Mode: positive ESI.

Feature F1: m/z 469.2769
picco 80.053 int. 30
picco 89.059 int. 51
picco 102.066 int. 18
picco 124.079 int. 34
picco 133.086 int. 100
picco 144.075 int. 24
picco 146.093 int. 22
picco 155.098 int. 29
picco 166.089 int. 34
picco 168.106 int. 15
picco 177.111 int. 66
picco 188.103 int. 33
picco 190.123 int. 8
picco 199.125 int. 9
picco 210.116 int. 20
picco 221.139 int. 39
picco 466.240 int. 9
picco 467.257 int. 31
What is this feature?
By mass alone: 133.086 C6H13O3+, 89.059 C4H9O2+. Often a marker: 133.086 (polyethylene glycol unit), 89.059 (polyethylene glycol unit); isomers are possible. No confident formula. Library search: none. RT = 215 s

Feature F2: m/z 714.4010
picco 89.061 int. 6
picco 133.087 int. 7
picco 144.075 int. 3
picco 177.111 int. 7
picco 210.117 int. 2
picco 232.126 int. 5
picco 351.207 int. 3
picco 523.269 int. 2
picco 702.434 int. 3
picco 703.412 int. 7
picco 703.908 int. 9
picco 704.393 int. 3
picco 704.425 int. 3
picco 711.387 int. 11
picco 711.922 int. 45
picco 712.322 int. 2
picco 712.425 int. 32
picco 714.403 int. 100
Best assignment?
Best ion formula, uncertain: C34H61NNaO13+. Another ion of the same compound would help confirm this. RT = 215 s

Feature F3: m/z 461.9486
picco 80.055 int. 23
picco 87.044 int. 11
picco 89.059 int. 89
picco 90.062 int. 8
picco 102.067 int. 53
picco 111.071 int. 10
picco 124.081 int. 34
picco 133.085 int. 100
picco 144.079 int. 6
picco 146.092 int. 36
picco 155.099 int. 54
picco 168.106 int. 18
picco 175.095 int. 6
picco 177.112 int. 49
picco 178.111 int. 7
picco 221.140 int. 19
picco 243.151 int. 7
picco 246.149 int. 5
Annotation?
By mass alone: 146.092 C5H12N3O2+, 133.085 C6H13O3+, 89.059 C4H9O2+, 87.044 C4H7O2+. Often a marker: 133.085 (polyethylene glycol unit), 89.059 (polyethylene glycol unit); isomers are possible. No confident formula. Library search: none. RT = 215 s

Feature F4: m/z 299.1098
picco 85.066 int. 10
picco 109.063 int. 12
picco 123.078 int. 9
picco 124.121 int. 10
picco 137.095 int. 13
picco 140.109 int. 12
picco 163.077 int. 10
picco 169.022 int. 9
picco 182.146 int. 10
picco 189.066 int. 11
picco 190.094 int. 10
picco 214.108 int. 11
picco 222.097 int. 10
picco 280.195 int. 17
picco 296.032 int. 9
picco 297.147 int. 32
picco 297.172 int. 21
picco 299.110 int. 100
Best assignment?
Best ion formula, uncertain: C12H20NaO7+. This scan alone may not settle the call. RT = 215 s

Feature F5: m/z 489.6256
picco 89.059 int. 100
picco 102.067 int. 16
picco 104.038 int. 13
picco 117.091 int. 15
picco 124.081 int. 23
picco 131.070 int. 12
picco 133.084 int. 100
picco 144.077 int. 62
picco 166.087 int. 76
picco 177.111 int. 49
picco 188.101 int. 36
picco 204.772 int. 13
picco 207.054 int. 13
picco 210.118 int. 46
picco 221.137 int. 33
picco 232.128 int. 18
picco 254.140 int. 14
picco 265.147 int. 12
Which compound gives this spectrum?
By mass alone: 131.070 C6H11O3+, 117.091 C6H13O2+, 89.059 C4H9O2+. Often a marker: 89.059 (polyethylene glycol unit); isomers are possible. No confident formula. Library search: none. RT = 216 s

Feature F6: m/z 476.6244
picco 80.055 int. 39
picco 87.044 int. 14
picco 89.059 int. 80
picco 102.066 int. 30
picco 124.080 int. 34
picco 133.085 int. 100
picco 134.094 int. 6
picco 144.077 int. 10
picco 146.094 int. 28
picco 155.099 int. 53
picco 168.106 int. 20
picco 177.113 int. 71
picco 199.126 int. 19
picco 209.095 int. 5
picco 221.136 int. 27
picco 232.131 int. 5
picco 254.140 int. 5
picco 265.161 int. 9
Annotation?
By mass alone: 89.059 C4H9O2+, 87.044 C4H7O2+. Often a marker: 89.059 (polyethylene glycol unit); isomers are possible. No confident formula. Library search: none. RT = 217 s

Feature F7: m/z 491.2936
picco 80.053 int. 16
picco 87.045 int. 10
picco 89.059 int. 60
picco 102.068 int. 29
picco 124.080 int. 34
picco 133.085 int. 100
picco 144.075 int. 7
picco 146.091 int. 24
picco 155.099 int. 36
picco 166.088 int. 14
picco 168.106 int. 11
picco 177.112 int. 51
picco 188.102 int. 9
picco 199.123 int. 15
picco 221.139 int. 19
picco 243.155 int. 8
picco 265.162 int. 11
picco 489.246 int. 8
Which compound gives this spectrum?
By mass alone: 146.091 C5H12N3O2+, 89.059 C4H9O2+. Often a marker: 89.059 (polyethylene glycol unit); isomers are possible. No confident formula. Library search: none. RT = 217 s

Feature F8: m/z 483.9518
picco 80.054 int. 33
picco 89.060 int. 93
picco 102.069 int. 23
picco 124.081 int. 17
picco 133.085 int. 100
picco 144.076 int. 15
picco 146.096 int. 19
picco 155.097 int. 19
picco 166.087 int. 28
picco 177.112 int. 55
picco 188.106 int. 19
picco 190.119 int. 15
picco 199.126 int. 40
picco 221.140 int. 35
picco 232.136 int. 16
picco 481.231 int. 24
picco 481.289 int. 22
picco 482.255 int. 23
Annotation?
By mass alone: 146.096 C10H12N+, 144.076 C5H10N3O2+. No confident formula. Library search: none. RT = 217 s

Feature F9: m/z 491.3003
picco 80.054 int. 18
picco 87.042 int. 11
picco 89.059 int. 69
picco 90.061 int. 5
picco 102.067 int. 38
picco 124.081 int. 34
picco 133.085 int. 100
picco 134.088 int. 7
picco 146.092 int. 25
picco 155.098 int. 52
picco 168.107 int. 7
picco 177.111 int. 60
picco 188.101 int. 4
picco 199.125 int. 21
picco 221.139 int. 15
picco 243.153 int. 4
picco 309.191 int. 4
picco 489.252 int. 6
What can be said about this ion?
Best ion formula, uncertain: C28H43O7+. This scan alone may not settle the call. RT = 218 s

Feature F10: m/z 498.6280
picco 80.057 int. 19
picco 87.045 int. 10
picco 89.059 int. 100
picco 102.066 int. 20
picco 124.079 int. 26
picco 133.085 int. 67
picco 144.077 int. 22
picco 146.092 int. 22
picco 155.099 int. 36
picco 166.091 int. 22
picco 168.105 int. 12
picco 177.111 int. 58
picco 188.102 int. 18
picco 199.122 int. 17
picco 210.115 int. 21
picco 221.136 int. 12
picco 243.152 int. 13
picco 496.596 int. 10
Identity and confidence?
By mass alone: 146.092 C5H12N3O2+, 144.077 C5H10N3O2+, 102.066 C3H8N3O+, 89.059 C4H9O2+. Often a marker: 89.059 (polyethylene glycol unit); isomers are possible. No confident formula. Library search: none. RT = 218 s

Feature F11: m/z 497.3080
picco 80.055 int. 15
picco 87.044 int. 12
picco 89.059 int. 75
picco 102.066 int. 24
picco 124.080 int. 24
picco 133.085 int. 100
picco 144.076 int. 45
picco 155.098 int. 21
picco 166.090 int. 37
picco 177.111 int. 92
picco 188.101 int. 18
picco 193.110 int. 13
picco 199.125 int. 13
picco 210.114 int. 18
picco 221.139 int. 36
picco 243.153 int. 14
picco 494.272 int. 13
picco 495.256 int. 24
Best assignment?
By mass alone: 144.076 C5H10N3O2+, 133.085 C6H13O3+, 89.059 C4H9O2+, 87.044 C4H7O2+. Often a marker: 133.085 (polyethylene glycol unit), 89.059 (polyethylene glycol unit); isomers are possible. No confident formula. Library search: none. RT = 218 s

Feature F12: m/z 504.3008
picco 80.055 int. 10
picco 87.044 int. 12 = C4H7O2+
picco 89.060 int. 100 = C4H9O2+
picco 102.066 int. 12
picco 124.076 int. 19 = C7H10NO+
picco 133.086 int. 61 = C6H13O3+
picco 144.076 int. 10
picco 146.094 int. 9
picco 155.098 int. 32
picco 166.090 int. 29
picco 175.097 int. 10 = C8H15O4+
picco 177.111 int. 77 = C8H17O4+
picco 188.104 int. 22
picco 199.123 int. 13
picco 210.116 int. 13
picco 221.130 int. 16
picco 232.130 int. 11
picco 254.143 int. 8
Which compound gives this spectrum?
Best ion formula, uncertain: C21H46NO12+. This scan alone may not settle the call. RT = 218 s

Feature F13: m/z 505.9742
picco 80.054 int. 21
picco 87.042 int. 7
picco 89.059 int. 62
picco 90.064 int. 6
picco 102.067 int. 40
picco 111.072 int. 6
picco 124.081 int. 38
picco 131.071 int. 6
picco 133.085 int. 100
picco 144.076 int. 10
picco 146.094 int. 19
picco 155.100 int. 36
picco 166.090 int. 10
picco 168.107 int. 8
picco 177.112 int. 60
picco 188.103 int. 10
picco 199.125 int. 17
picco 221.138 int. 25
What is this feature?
By mass alone: 144.076 C5H10N3O2+, 89.059 C4H9O2+. Often a marker: 89.059 (polyethylene glycol unit); isomers are possible. No confident formula. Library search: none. RT = 219 s

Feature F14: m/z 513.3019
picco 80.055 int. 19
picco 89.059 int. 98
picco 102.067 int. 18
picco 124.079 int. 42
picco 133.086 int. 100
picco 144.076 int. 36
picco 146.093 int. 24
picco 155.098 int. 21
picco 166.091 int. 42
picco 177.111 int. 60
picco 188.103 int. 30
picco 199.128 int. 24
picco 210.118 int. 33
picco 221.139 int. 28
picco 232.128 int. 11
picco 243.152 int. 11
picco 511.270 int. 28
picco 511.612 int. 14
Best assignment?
By mass alone: 144.076 C5H10N3O2+, 133.086 C6H13O3+, 89.059 C4H9O2+. Often a marker: 133.086 (polyethylene glycol unit), 89.059 (polyethylene glycol unit); isomers are possible. No confident formula. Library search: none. RT = 219 s

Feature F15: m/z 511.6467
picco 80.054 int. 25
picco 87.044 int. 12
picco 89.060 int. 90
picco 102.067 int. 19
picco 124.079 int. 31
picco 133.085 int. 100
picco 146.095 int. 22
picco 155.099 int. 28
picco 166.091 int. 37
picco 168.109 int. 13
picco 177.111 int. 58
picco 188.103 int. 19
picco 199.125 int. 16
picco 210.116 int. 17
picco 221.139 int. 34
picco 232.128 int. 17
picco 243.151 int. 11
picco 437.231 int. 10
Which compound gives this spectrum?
By mass alone: 89.060 C4H9O2+, 87.044 C4H7O2+. Often a marker: 89.060 (polyethylene glycol unit); isomers are possible. No confident formula. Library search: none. RT = 219 s
